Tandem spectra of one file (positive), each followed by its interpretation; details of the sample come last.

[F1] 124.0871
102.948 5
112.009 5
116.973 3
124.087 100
Tentative composition C6H10N3+. Eluted at 11.3 min.

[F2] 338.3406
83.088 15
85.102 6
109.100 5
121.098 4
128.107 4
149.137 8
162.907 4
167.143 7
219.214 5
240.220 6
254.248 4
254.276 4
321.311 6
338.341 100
Composition C22H44NO+; not identified further. A better scan would help confirm this. Eluted at 11.3 min.

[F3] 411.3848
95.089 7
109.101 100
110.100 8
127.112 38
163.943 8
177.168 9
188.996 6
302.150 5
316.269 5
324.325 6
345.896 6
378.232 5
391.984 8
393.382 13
Tentative composition C26H51O3+. A better scan would help confirm this. (p = 0.88). Eluted at 11.4 min.
Peaks:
- 109.101 C8H13+
- 127.112 C8H15O+
Ranked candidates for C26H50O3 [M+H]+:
- 4-(oxolan-2-yl)butan-2-yl octadecanoate, CCCCCCCCCCCCCCCCCC(=O)OC(C)CCC1CCCO1 21%
- 6-(oxiran-2-yl)hexyl octadecanoate, CCCCCCCCCCCCCCCCCC(=O)OCCCCCCC1CO1 3%
- none of these 76%

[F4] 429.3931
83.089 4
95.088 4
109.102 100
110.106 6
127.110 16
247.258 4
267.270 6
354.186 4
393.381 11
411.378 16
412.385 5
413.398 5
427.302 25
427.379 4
Tentative composition C26H53O4+. A better scan would help confirm this. (p = 0.81). Eluted at 11.4 min.
Peaks:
- 109.102 C8H13+
- 267.270 C18H35O+ loss of C8H18O3

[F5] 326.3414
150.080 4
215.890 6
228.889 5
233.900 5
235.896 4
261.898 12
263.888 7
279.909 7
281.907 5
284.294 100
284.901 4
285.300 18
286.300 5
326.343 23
Tentative composition C21H44NO+. (p = 0.83). Eluted at 11.4 min.
Peaks:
- 284.294 C18H38NO+ loss of C3H6
- 326.343 C21H44NO+ precursor

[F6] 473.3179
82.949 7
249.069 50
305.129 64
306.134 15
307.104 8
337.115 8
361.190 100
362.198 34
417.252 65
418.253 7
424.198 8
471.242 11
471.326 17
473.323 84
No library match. Tentative formulas, best first: C31H41N2O2+ (score 0.10, explains 60%). Eluted at 11.4 min.

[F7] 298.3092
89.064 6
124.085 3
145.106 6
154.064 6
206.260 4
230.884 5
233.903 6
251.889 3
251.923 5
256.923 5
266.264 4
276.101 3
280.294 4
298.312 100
Tentative composition C19H40NO+. A better scan would help confirm this. Eluted at 11.6 min.

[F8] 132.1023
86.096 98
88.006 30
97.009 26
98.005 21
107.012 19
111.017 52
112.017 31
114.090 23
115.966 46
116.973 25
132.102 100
Likely formula C6H13NO2 ([M+H]+, ion C6H14NO2+). Eluted at 11.7 min.

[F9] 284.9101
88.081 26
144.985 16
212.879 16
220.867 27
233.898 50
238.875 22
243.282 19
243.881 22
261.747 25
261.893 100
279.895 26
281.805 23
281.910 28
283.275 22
Reads as inorganic or metal-containing ion. A better scan would help confirm this. (p = 0.72). Eluted at 11.8 min.

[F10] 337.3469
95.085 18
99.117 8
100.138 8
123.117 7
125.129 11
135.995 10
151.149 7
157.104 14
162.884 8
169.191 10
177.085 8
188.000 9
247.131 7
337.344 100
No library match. No formula scored well. Fragments with one fitting formula: 151.149 C11H19+, 123.117 C9H15+, 99.117 C7H15+. Eluted at 11.8 min.

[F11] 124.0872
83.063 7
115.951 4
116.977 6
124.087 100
Tentative composition C6H10N3+. Eluted at 11.8 min.

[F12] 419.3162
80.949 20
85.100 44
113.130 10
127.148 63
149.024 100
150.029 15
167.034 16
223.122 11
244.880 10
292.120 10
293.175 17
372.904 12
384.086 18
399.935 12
Likely formula C26H42O4 ([M+H]+, ion C26H43O4+). (p = 0.81). Eluted at 11.9 min.
Peaks:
- 85.100 C6H13+
- 127.148 C9H19+
- 149.024 C8H5O3+
- 167.034 C8H7O4+
- 293.175 C17H25O4+ loss of C9H18
Ranked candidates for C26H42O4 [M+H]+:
- Diisononyl phthalate, CC(C)CCCCCCOC(=O)c1ccccc1C(=O)OCCCCCCC(C)C 11%
- bis(4,5-dimethylheptyl) benzene-1,2-dicarboxylate, CCC(C)C(C)CCCOC(=O)c1ccccc1C(=O)OCCCC(C)C(C)CC 7%
- Octyl decyl phthalate, CCCCCCCCCCOC(=O)c1ccccc1C(=O)OCCCCCCCC 5%
- Bis(3,5,5-trimethylhexyl) phthalate, CC(CCOC(=O)c1ccccc1C(=O)OCCC(C)CC(C)(C)C)CC(C)(C)C 4%
- bis(4,6-dimethylheptan-2-yl) benzene-1,2-dicarboxylate, CC(C)CC(C)CC(C)OC(=O)c1ccccc1C(=O)OC(C)CC(C)CC(C)C 3%
- none of these 70%

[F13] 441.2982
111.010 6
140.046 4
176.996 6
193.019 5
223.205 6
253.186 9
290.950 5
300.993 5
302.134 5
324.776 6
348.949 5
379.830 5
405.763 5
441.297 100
Tentative composition C26H42NaO4+. A better scan would help confirm this. Eluted at 12.0 min.

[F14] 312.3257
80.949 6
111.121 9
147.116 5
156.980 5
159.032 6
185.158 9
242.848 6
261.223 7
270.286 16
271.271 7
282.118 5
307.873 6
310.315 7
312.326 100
Tentative composition C20H42NO+. A better scan would help confirm this. Eluted at 12.1 min.

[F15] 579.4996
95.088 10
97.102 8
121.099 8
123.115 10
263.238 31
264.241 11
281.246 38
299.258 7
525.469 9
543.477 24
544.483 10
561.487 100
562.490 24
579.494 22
Tentative composition C36H67O5+. A better scan would help confirm this. (p = 0.82). Eluted at 12.2 min.
Peaks:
- 97.102 C7H13+
- 263.238 C18H31O+
- 281.246 C18H33O2+
- 299.258 C18H35O3+
- 525.469 C36H61O2+ loss of 3 H2O
- 543.477 C36H63O3+ loss of 2 H2O
- 561.487 C36H65O4+ loss of H2O
- 579.494 C36H67O5+ precursor
Ranked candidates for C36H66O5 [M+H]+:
- CCCCCCC(O)CC=CCCCCCCCC(=O)OC(=O)CCCCCCCC=CCC(O)CCCCCC 7%
- none of these 93%

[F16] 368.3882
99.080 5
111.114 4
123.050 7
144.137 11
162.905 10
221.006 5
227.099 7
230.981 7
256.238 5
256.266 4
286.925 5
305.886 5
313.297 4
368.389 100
Tentative composition C24H50NO+. Eluted at 12.2 min.

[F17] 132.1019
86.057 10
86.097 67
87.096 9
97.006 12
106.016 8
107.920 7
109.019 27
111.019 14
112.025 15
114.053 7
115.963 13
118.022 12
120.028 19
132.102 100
Likely formula C6H13NO2 ([M+H]+, ion C6H14NO2+). Eluted at 12.2 min.

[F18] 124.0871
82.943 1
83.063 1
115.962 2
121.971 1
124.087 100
Tentative composition C6H10N3+. Eluted at 12.4 min.

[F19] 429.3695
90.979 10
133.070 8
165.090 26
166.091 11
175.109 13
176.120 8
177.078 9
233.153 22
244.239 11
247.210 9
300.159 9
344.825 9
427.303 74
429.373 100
Tentative composition C29H49O2+. A better scan would help confirm this. Eluted at 12.5 min.

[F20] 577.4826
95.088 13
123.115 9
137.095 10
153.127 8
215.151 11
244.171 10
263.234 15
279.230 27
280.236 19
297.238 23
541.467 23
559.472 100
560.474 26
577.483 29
Composition C36H65O5+; not identified further. Eluted at 12.6 min.

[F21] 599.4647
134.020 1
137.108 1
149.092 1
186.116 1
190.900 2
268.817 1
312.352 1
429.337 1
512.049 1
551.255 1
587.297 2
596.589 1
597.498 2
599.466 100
Composition C36H64NaO5+; not identified further. This ion alone may not settle the call. Eluted at 12.6 min.

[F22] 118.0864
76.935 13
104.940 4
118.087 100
Composition C5H12NO2+; not identified further. A better scan would help confirm this. Eluted at 12.7 min.

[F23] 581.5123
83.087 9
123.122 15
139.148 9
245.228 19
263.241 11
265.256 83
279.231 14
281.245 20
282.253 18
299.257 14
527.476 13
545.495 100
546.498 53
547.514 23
Tentative composition C36H69O5+. (p = 0.82). Eluted at 12.7 min.
Peaks:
- 139.148 C10H19+
- 245.228 C18H29+
- 279.231 C18H31O2+
- 299.257 C18H35O3+
- 545.495 C36H65O3+ loss of 2 H2O

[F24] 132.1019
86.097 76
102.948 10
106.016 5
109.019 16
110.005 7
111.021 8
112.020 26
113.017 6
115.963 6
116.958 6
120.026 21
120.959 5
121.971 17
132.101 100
Composition C6H14NO2+; not identified further. A better scan would help confirm this. Eluted at 12.8 min.

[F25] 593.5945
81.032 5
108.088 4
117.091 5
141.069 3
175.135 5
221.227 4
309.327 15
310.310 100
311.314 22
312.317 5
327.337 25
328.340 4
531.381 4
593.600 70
Likely CCCCCCCCCCCCCCCCCC(=O)NCCNC(=O)CCCCCCCCCCCCCCCCC or a close isomer (C38H76N2O2, [M+H]+). Likely class: Fatty Acyls. (p = 0.71). Eluted at 12.8 min.
Peaks:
- 81.032 C5H5O+
- 117.091 C6H13O2+
- 221.227 C16H29+
- 309.327 C20H41N2+
- 310.310 C20H40NO+
- 327.337 C20H43N2O+
- 593.600 C38H77N2O2+ precursor
Ranked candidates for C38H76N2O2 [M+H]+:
- CCCCCCCCCCCCCCCCCC(=O)NCCNC(=O)CCCCCCCCCCCCCCCCC 71%
- none of these 29%

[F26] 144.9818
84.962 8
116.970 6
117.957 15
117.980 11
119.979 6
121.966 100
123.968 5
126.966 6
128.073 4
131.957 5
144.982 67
Reads as inorganic or metal-containing ion. (p = 0.80). Eluted at 12.9 min.

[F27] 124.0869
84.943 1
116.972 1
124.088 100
Composition C6H10N3+; not identified further. A better scan would help confirm this. Eluted at 12.9 min.

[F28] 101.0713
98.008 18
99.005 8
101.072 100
Tentative composition C4H9N2O+. Eluted at 13.0 min.

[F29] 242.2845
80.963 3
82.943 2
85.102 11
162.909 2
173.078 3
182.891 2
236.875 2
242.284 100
Composition C16H36N+; not identified further. Eluted at 13.0 min.

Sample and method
Species: Mus musculus
Mass spectrometer: Bruker impact HD (Q-TOF)
Preparation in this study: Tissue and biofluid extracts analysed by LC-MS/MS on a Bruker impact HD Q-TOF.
Time: embryonic day 17.5
Treatment: poly(I:C) (maternal immune stimulation)
Title: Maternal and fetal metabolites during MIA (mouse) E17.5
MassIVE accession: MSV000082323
